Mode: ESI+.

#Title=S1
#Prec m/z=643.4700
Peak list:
599.4385 8; 364.3261 2; 364.2112 100; 363.2566 6; 318.2080 82
247.1202 10 "C11H19O6+"; 95.0855 5 "C7H11+"; 93.0675 2; 81.0757 7
Call: Ion formula probably C34H68NaO9+. This ion alone may not settle the call. Elutes at 8.5 min.

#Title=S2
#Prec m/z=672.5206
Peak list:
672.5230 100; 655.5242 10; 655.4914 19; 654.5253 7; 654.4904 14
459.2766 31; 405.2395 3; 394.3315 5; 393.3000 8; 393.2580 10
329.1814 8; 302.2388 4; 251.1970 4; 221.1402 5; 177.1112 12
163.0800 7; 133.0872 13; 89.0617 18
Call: Ion formula probably C34H74NO11+. A better scan would help confirm this. Elutes at 8.5 min.

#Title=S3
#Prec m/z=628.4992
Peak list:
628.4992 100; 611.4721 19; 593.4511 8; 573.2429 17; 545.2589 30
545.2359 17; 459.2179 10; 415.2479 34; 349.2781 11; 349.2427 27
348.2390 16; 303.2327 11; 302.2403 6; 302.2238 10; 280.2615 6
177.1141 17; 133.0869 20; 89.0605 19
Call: Ion formula probably C32H70NO10+. Elutes at 8.5 min.

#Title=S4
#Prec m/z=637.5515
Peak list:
458.4385 34 "C31H56NO+"; 358.3001 26; 216.1652 24; 200.1649 66 "C11H22NO2+"; 199.1338 41 "C11H19O3+"
183.1373 57 "C11H19O2+"; 165.1251 47 "C6H17N2O3+"; 153.1290 36 "C10H17O+"; 147.1153 41 "C11H15+"; 145.0996 27
135.1174 100 "C10H15+"; 121.1011 26 "C9H13+"; 119.0832 24 "C4H11N2O2+"; 107.0856 31 "C8H11+"; 95.0869 33 "C7H11+"
93.0715 38 "C7H9+"; 85.0668 29; 81.0695 33 "C6H9+"
Call: Ion formula probably C38H73N2O5+. A better scan would help confirm this. Elutes at 8.5 min.

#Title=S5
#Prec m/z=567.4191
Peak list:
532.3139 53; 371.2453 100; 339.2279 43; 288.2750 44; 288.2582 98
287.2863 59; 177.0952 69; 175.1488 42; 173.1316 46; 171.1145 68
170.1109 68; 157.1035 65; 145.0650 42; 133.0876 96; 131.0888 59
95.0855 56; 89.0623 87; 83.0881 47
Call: Unknown. Elutes at 8.5 min.

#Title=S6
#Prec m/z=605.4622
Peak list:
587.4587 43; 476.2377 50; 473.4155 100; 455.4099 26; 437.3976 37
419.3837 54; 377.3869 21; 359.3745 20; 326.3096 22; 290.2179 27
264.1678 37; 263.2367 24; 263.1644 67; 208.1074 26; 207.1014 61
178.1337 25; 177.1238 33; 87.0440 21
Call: Low-mass fragments fit 87.0440 C4H7O2+. Elutes at 8.6 min.

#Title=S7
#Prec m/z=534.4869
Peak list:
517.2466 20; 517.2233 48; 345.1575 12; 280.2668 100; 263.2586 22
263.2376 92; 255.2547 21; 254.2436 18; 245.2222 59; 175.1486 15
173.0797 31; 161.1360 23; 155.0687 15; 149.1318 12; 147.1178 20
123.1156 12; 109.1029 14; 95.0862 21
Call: Low-mass fragments fit 147.1178 C11H15+, 95.0862 C7H11+. Elutes at 8.6 min.

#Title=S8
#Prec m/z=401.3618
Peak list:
365.3419 53 "C24H45O2+ loss of 2 H2O"; 347.3247 28; 329.3223 100 "C24H41+ loss of H8O4"; 147.1185 9 "C11H15+"; 135.1157 19 "C10H15+"
121.1016 24 "C9H13+"; 119.0814 18; 111.1195 16; 111.0788 8; 105.0694 8 "C8H9+"
97.1003 27 "C7H13+"; 95.0863 43 "C7H11+"; 91.0592 7; 83.0867 20 "C6H11+"; 81.0700 35 "C6H9+"
80.0521 10; 69.0702 50 "C5H9+"; 67.0545 9 "C5H7+"
Call: Ion C24H49O4+, likely [M+H]+ of C24H48O4; structure open. Elutes at 8.6 min.
Chance of each structure for C24H48O4 [M+H]+: 11,14-dihydroxytetracosanoic acid, CCCCCCCCCCC(O)CCC(O)CCCCCCCCCC(=O)O: 11% | 10,13-dihydroxytetracosanoic acid, CCCCCCCCCCCC(O)CCC(O)CCCCCCCCC(=O)O: 10% | 12,15-dihydroxytetracosanoic acid, CCCCCCCCCC(O)CCC(O)CCCCCCCCCCC(=O)O: 8% | 13,16-dihydroxytetracosanoic acid, CCCCCCCCC(O)CCC(O)CCCCCCCCCCCC(=O)O: 6% | 15,16-dihydroxytetracosanoic acid, CCCCCCCCC(O)C(O)CCCCCCCCCCCCCC(=O)O: 6% | something else: 59%

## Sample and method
Source given for the study: unidentified soil organisms
Acquired on: TripleTOF 5600
Study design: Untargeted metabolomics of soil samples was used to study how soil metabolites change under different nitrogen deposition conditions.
Material: soil
Method: positive mode, TripleTOF 5600
Dataset: Nitrogen deposition soil samples
Repository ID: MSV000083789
